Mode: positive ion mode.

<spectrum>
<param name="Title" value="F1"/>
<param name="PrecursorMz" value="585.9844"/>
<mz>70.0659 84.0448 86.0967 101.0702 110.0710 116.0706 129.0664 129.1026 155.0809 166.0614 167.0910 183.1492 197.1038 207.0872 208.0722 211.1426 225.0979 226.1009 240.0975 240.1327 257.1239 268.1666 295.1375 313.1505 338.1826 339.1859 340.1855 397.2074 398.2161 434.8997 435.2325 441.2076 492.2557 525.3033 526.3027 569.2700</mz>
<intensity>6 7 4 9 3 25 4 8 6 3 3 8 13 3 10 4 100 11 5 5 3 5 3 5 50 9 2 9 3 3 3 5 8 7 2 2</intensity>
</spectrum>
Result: Low-mass fragments fit 129.1026 C6H13N2O+, 116.0706 C5H10NO2+, 101.0702 C4H9N2O+, 84.0448 C4H6NO+. No formula scored well. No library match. Retention 220 s.

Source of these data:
Source given for the study: food metagenome
MS platform: maXis
Study design: A test dataset of diverse food samples (plant, meat, dairy, fish, processed foods) analysed by untargeted LC-MS/MS for a food ontology and metabolomics workshop. Each run is a different food item; no experimental intervention is designed.
Preparation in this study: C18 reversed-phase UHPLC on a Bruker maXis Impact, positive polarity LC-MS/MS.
This injection: method: maXis Impact C18 RP-UHPLC positive mode; setting: food; material: seitan
Title: GFOP CMI workshop test data
Keywords: CMI workshop
Accession: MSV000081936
